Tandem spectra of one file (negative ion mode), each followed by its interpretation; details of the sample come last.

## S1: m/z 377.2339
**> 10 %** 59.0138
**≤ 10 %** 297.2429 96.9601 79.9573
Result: Ion C22H33O5-, likely [M-H]- of C22H34O5; structure open. CE 27.5.

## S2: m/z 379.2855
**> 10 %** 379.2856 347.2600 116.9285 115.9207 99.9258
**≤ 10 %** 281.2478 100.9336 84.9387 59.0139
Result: Ion C23H39O4-, likely [M-H]- of C23H40O4; structure open. CE 27.5.

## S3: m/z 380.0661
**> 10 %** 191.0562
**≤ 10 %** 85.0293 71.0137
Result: Formula candidates: C13H18NO10S- 0.40. CE 27.5.

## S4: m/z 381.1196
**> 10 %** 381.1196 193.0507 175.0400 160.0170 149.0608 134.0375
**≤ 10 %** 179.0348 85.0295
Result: Tentatively Methyl 3-O-feruloylquinate, COC(=O)C1(O)CC(O)C(O)C(OC(=O)C=Cc2ccc(O)c(OC)c2)C1 or a related isomer (C18H22O9, [M-H]-). CE 27.5.
Ranked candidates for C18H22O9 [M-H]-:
- Methyl 3-O-feruloylquinate, COC(=O)C1(O)CC(O)C(O)C(OC(=O)C=Cc2ccc(O)c(OC)c2)C1: 36%
- COC(=O)C1(O)CC(O)C(OC(=O)C=Cc2ccc(O)c(OC)c2)C(O)C1: 4%
- something else: 60%

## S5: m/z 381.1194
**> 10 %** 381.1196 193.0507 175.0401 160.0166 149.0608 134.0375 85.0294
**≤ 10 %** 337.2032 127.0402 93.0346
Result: Assigned ions: 193.0507 C10H9O4-, 175.0401 C10H7O3-, 149.0608 C9H9O2-, 127.0402 C6H7O3-, 85.0294 C4H5O2-. Tentatively Methyl 3-O-feruloylquinate, COC(=O)C1(O)CC(O)C(O)C(OC(=O)C=Cc2ccc(O)c(OC)c2)C1 or a related isomer (C18H22O9, [M-H]-). Likely class: Organooxygen compounds. CE 27.5.
Ranked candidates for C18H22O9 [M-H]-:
- Methyl 3-O-feruloylquinate, COC(=O)C1(O)CC(O)C(O)C(OC(=O)C=Cc2ccc(O)c(OC)c2)C1: 36%
- COC(=O)C1(O)CC(O)C(OC(=O)C=Cc2ccc(O)c(OC)c2)C(O)C1: 4%
- something else: 60%

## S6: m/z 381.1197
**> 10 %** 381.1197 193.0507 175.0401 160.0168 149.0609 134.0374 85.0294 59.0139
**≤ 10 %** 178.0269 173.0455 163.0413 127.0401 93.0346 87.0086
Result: Tentatively Methyl 3-O-feruloylquinate, COC(=O)C1(O)CC(O)C(O)C(OC(=O)C=Cc2ccc(O)c(OC)c2)C1 or a related isomer (C18H22O9, [M-H]-). CE 27.5.
Ranked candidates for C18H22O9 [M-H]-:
- Methyl 3-O-feruloylquinate, COC(=O)C1(O)CC(O)C(O)C(OC(=O)C=Cc2ccc(O)c(OC)c2)C1: 36%
- COC(=O)C1(O)CC(O)C(OC(=O)C=Cc2ccc(O)c(OC)c2)C(O)C1: 4%
- something else: 60%

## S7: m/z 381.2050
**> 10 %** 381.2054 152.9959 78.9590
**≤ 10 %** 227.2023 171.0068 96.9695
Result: Assigned ions: 152.9959 C3H6O5P-, 78.9590 O3P-. Tentatively the lipid LPA 14:0 (C17H35O7P, [M-H]-). CE 27.5.

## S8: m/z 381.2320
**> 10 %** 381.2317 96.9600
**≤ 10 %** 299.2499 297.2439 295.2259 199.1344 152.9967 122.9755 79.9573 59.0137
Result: Tentatively 2-(2-tetradecoxyethoxy)ethyl hydrogen sulfate, CCCCCCCCCCCCCCOCCOCCOS(=O)(=O)O or a related isomer (C18H38O6S, [M-H]-). CE 27.5.
Ranked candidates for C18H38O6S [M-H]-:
- 2-(2-tetradecoxyethoxy)ethyl hydrogen sulfate, CCCCCCCCCCCCCCOCCOCCOS(=O)(=O)O: 58%
- something else: 42%

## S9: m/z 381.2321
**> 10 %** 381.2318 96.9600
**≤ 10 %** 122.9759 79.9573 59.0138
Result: Peaks explained: 122.9759 C2H3O4S-, 96.9600 HO4S-, 59.0138 C2H3O2-. Tentatively 2-(2-tetradecoxyethoxy)ethyl hydrogen sulfate, CCCCCCCCCCCCCCOCCOCCOS(=O)(=O)O or a related isomer (C18H38O6S, [M-H]-). CE 27.5.
Ranked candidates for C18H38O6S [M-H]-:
- 2-(2-tetradecoxyethoxy)ethyl hydrogen sulfate, CCCCCCCCCCCCCCOCCOCCOS(=O)(=O)O: 59%
- something else: 41%

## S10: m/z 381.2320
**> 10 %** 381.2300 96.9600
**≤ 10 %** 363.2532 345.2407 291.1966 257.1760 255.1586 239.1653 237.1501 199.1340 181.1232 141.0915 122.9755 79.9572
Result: Peaks explained: 199.1340 C11H19O3-, 96.9600 HO4S-. Tentatively 2-(2-tetradecoxyethoxy)ethyl hydrogen sulfate, CCCCCCCCCCCCCCOCCOCCOS(=O)(=O)O or a related isomer (C18H38O6S, [M-H]-). CE 27.5.
Ranked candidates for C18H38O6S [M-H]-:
- 2-(2-tetradecoxyethoxy)ethyl hydrogen sulfate, CCCCCCCCCCCCCCOCCOCCOS(=O)(=O)O: 56%
- something else: 44%

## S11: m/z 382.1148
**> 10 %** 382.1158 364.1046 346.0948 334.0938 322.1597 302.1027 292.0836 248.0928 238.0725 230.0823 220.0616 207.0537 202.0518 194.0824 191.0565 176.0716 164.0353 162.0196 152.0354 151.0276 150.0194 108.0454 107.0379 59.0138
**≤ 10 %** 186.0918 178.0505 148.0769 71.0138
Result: Ion C17H20NO9-, likely [M-H]- of C17H21NO9; structure open. CE 27.5.

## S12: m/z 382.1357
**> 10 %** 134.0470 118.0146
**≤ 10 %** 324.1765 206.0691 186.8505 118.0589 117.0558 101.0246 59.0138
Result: By mass alone: 134.0470 C5H4N5-, 117.0558 C5H9O3-. CE 27.5.

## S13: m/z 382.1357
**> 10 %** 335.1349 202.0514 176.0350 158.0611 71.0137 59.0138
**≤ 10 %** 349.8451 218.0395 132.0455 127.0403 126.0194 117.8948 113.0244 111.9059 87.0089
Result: Fragment formulas: 202.0514 C11H8NO3-, 158.0611 C10H8NO-, 71.0137 C3H3O2-, 59.0138 C2H3O2-. Ion C14H24NO11-, likely [M-H]- of C14H25NO11; structure open. CE 27.5.
Ranked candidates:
- GlcNAcbeta1-3Galbeta, CC(=O)NC1C(OC2C(O)C(O)OC(CO)C2O)OC(CO)C(O)C1O as [M-H]-: 28%
- Streptobiosamine, CNC1C(OC(C=O)C(O)(C=O)C(C)O)OC(CO)C(O)C1O as [M+HCOO]-: 7%
- (2-acetamido-2-deoxy-glucopyranosyl)-(1->2)-fructofuranose, CC(=O)NC1C(OC2(CO)OC(CO)C(O)C2O)OC(CO)C(O)C1O as [M-H]-: 4%
- CC(=O)NC1C(CO)OC(O)C(O)C1OC1OC(CO)C(O)C(O)C1O as [M-H]-: 4%
- something else: 57%

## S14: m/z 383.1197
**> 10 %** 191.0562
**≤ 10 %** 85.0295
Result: Ion formula probably C14H23O12-. CE 27.5.

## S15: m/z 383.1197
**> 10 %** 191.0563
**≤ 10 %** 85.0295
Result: Ion formula probably C14H23O12-. CE 27.5.

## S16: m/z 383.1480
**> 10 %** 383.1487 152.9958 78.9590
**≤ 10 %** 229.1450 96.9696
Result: Peaks explained: 152.9958 C3H6O5P-, 78.9590 O3P-. Tentatively the lipid LPA 12:1;O2 (C15H29O9P, [M-H]-). CE 27.5.

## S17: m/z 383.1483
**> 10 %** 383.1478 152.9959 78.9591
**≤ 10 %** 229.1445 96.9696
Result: Assigned ions: 152.9959 C3H6O5P-, 78.9591 O3P-. Tentatively the lipid LPA 12:1;O2 (C15H29O9P, [M-H]-). CE 27.5.

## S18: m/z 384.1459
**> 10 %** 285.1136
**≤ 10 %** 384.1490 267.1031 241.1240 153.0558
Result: Formula candidates: C21H22NO6- 0.82. If right, neutral C21H23NO6, [M-H]-. By mass alone: 153.0558 C8H9O3-. CE 27.5.

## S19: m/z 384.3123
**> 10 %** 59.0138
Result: Ion C22H42NO4-, likely [M-H]- of C22H43NO4; structure open. CE 27.5.
Ranked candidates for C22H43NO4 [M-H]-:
- [(2R,3S)-2-acetamido-1-hydroxyoctadecan-3-yl] acetate, CCCCCCCCCCCCCCCC(OC(C)=O)C(CO)NC(C)=O: 15%
- 1,2-diacetylsphingosine, CCCCCCCCCCCCCCCC(O)C(COC(C)=O)NC(C)=O: 6%
- something else: 79%

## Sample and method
Study organism: Coptis chinensis
Mass spectrometer: Q Exactive
Title: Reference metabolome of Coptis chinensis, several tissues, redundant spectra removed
